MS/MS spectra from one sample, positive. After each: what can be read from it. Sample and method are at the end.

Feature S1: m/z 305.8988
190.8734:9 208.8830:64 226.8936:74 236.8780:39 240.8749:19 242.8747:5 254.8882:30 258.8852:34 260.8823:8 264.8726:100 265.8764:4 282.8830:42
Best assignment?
Reads as inorganic or metal-containing ion. tR 367 s.

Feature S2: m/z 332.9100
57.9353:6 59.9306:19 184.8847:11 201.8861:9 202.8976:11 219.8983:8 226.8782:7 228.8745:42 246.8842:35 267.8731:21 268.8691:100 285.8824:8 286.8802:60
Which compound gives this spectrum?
Reads as inorganic or metal-containing ion. tR 366 s.

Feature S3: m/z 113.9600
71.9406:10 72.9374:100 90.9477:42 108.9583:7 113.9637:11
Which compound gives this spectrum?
Reads as inorganic or metal-containing ion. tR 361 s.

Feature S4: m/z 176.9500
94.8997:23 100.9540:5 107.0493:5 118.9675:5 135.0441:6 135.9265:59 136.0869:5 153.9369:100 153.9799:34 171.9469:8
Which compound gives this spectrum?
Reads as inorganic or metal-containing ion. tR 363 s.

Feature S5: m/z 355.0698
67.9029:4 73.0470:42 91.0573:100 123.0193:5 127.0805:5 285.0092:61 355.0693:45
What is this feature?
Reads as siloxane background ion. tR 297 s.

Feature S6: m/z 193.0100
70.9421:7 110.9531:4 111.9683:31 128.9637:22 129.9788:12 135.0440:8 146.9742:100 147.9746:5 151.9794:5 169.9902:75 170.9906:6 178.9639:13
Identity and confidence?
Reads as inorganic or metal-containing ion. tR 380 s.

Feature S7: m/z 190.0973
109.0762:30[C6H9N2+ (loss of C4H3NO)] 123.0916:21[C7H11N2+ (loss of C3HNO)] 124.0868:19[C6H10N3+ (loss of C4H2O)] 133.0646:24[C9H9O+ (loss of CH3N3)] 133.0758:25[C8H9N2+ (loss of C2H3NO)] 147.0915:24[C9H11N2+ (loss of HNCO)] 149.0823:18 150.1026:100 151.0866:28[C8H11N2O+ (loss of C2HN)] 151.0978:20 164.1183:23 174.1025:20 175.0865:24 176.0818:21[C9H10N3O+ (loss of CH2)]
Identity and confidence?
C10H12N3O+; most likely C10H11N3O as [M+H]+. No structure assigned. This scan alone may not settle the call. tR 348 s.

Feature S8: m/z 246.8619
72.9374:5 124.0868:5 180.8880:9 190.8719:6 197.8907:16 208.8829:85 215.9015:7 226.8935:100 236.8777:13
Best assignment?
Reads as inorganic or metal-containing ion. tR 366 s.

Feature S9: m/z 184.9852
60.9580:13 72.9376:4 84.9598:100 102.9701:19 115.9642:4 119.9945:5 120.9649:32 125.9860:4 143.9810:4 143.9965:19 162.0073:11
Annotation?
Reads as inorganic or metal-containing ion. tR 386 s.

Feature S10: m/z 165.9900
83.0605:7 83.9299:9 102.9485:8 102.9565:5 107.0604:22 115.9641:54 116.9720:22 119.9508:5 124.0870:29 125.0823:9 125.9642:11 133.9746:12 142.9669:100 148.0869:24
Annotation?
Reads as inorganic or metal-containing ion. This scan alone may not settle the call. tR 359 s.

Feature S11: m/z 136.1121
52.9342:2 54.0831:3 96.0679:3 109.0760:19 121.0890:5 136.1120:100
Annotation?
The ion is C9H14N+. tR 316 s.

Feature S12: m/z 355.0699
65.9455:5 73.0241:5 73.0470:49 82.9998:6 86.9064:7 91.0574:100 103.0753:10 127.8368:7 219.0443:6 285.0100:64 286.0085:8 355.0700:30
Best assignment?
Reads as siloxane background ion. tR 266 s.

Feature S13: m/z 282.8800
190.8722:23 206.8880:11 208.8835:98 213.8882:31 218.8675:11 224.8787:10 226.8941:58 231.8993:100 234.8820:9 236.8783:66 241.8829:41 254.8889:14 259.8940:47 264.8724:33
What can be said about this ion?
Reads as inorganic or metal-containing ion. tR 369 s.

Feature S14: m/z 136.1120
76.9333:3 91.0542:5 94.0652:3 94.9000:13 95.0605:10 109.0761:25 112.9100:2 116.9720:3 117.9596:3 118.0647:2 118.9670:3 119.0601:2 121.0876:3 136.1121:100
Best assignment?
Best ion formula, uncertain: C9H14N+. tR 363 s.

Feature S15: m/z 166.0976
83.0605:20[C4H7N2+ (loss of C4H5NO)] 84.9457:5 115.9643:4 116.9715:6 124.0869:100[C6H10N3+ (loss of C2H2O)] 125.0720:6 125.0822:47 125.9724:6 148.0866:25[C8H10N3+ (loss of H2O)] 149.0822:6 166.0971:52[C8H12N3O+ precursor]
Best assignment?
C8H12N3O+; most likely C8H11N3O as [M+H]+. No structure assigned. This scan alone may not settle the call. tR 338 s.

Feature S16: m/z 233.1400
59.0609:9[C2H7N2+ (loss of C10H10N2O)] 109.0760:9[C6H9N2+ (loss of C6H8N2O)] 124.0868:26[C6H10N3+ (loss of C6H7NO)] 133.0764:10[C8H9N2+ (loss of C4H8N2O)] 148.0866:9[C8H10N3+ (loss of C4H7NO)] 150.1030:19[C8H12N3+ (loss of C4H5NO)] 174.1026:42[C10H12N3+ (loss of C2H5NO)] 175.0856:9[C10H11N2O+ (loss of C2H6N2)] 190.0973:16[C10H12N3O+ (loss of C2H5N)] 190.1339:8[C11H16N3+ (loss of HNCO)] 191.0927:22[C9H11N4O+ (loss of C3H6)] 191.1299:27[C10H15N4+ (loss of C2H2O)] 192.1114:11 233.1399:100[C12H17N4O+ precursor]
Which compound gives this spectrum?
Best ion formula, uncertain: C12H17N4O+. tR 350 s.

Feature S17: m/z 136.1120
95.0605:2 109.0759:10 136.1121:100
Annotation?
The ion is C9H14N+. This scan alone may not settle the call. tR 285 s.

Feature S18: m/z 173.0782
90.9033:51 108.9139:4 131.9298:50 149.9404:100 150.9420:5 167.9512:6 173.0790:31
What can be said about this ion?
Reads as inorganic or metal-containing ion. tR 355 s.

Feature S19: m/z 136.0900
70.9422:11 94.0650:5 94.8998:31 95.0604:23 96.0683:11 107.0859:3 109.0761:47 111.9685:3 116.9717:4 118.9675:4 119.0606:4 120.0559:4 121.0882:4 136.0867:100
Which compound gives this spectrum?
No confident match or formula. tR 359 s.

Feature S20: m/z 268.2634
55.0548:9[C4H7+] 57.0703:16[C4H9+] 60.0449:26[C2H6NO+] 69.0702:47[C5H9+ (loss of C12H25NO)] 71.0858:12[C5H11+ (loss of C12H23NO)] 83.0856:33[C6H11+ (loss of C11H23NO)] 90.9767:34 97.1011:23[C7H13+ (loss of C10H21NO)] 111.1168:13[C8H15+ (loss of C9H19NO)] 139.1482:5[C10H19+ (loss of C7H15NO)] 158.9639:5 226.2533:60[C15H32N+ (loss of C2H2O)] 227.2578:4 268.2634:100[C17H34NO+ precursor]
Best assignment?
Best ion formula, uncertain: C17H34NO+. tR 347 s.

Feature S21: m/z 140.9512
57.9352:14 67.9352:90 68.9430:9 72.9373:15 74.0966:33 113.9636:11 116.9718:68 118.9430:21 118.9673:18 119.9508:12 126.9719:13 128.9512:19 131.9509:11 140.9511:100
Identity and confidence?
Reads as inorganic or metal-containing ion. tR 380 s.

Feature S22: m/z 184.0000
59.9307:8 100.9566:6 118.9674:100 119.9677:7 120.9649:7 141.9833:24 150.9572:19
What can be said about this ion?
Reads as inorganic or metal-containing ion. tR 357 s.

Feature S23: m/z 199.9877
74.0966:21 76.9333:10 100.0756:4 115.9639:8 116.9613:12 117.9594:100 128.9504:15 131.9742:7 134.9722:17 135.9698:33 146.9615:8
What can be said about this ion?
Reads as inorganic or metal-containing ion. tR 374 s.

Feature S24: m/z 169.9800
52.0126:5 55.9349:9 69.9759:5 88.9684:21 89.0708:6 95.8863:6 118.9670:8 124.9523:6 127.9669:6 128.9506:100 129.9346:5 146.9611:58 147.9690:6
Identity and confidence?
Reads as inorganic or metal-containing ion. tR 284 s.

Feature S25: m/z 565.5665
150.0072:4 281.2939:30[C18H37N2+] 282.2784:98[C18H36NO+] 283.2815:6 299.1971:5 299.3051:23[C18H39N2O+] 309.3254:29[C20H41N2+] 310.3098:100[C20H40NO+] 311.3116:5 321.7412:4 327.3333:11 444.1281:5 445.0945:4 504.0537:4
What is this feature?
Tentatively N-[2-(hexadecanoylamino)ethyl]octadecanamide, CCCCCCCCCCCCCCCCCC(=O)NCCNC(=O)CCCCCCCCCCCCCCC or a related isomer (C36H72N2O2, [M+H]+). Likely class: Fatty Acyls. tR 281 s.
Structure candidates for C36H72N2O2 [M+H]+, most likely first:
0.49 N-[2-(hexadecanoylamino)ethyl]octadecanamide, CCCCCCCCCCCCCCCCCC(=O)NCCNC(=O)CCCCCCCCCCCCCCC
0.51 none of these

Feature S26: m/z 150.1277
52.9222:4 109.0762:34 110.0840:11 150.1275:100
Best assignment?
Best ion formula, uncertain: C10H16N+. tR 301 s.

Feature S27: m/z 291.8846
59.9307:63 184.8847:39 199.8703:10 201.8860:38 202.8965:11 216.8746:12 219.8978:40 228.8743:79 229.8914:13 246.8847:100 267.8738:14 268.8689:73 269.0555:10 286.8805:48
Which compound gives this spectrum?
Reads as inorganic or metal-containing ion. tR 368 s.

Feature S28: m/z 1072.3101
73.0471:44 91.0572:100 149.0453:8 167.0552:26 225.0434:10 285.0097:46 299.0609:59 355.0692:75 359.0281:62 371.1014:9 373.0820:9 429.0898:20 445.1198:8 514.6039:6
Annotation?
Reads as siloxane background ion. tR 307 s.

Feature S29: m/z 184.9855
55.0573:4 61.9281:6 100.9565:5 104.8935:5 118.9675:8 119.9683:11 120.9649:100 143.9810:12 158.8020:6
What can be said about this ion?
Reads as inorganic or metal-containing ion. tR 296 s.

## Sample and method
MS platform: Q Exactive
Sample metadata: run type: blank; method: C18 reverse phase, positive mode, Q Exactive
Title: ONR Primary - Stool
